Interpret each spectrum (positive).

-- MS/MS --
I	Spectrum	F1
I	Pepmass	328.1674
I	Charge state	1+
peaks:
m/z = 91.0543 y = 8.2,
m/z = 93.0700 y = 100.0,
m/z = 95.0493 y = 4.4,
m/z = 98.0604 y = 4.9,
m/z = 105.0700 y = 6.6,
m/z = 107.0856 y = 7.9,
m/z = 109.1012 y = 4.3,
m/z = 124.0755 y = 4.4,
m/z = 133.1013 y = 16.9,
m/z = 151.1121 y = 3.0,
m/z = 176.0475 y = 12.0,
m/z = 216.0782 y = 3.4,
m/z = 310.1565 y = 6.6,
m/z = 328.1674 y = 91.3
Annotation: Low-mass fragments fit 133.1013 C10H13+, 107.0856 C8H11+, 105.0700 C8H9+, 93.0700 C7H9+, 91.0543 C7H7+. Tentative formulas, best first: C16H27NO4P+ (100% of fragment height); C18H22N3O3+ (100% of fragment height). tR 2.5 min.

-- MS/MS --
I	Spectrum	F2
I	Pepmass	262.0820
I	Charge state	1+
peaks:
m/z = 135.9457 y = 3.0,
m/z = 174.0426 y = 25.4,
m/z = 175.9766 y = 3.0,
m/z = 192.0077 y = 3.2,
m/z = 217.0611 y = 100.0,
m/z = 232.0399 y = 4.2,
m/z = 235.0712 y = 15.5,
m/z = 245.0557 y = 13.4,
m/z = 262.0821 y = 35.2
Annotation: Ion C12H12N3O4+, likely [M+H]+ of C12H11N3O4; structure open. tR 2.5 min.
Peak assignments: 174.0426 = C9H6N2O2+•; 217.0611 = C11H9N2O3+ (loss of CH3NO); 235.0712 = C11H11N2O4+ (loss of HCN); 245.0557 = C12H9N2O4+ (loss of NH3); 262.0821 = C12H12N3O4+ precursor

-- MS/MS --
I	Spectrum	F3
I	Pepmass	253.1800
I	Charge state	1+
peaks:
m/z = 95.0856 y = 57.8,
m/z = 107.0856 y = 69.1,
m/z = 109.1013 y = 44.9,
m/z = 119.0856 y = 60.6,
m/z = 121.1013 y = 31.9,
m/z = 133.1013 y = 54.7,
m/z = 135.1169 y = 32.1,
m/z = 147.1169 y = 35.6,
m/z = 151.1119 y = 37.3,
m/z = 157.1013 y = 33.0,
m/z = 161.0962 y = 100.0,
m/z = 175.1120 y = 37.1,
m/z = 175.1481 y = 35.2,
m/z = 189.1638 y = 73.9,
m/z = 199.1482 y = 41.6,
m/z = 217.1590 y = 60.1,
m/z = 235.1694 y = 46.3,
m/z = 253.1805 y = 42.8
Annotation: Ion C15H25O3+, likely [M+H]+ of C15H24O3; structure open. tR 2.6 min.
Peak assignments: 95.0856 = C7H11+; 107.0856 = C8H11+; 109.1013 = C8H13+; 119.0856 = C9H11+; 121.1013 = C9H13+; 133.1013 = C10H13+; 135.1169 = C10H15+; 147.1169 = C11H15+; 151.1119 = C10H15O+; 157.1013 = C12H13+ (loss of C3H12O3); 175.1120 = C12H15O+ (loss of C3H10O2); 175.1481 = C13H19+ (loss of C2H6O3); 189.1638 = C14H21+ (loss of CH2O2 + H2O); 199.1482 = C15H19+ (loss of 3 H2O); 217.1590 = C15H21O+ (loss of 2 H2O); 235.1694 = C15H23O2+ (loss of H2O); 253.1805 = C15H25O3+ precursor

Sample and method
Organism: Amycolatopsis
Instrument: Q-Exactive
Study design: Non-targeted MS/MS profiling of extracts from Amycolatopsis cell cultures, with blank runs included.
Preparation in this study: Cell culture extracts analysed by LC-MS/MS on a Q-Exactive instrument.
Method: Q-Exactive LC-MS/MS
Material: cell culture extract
Data set: Amycolatopsis Extracts
Tags: Amycolatopsis, LC-MS/MS, extracts
Accession: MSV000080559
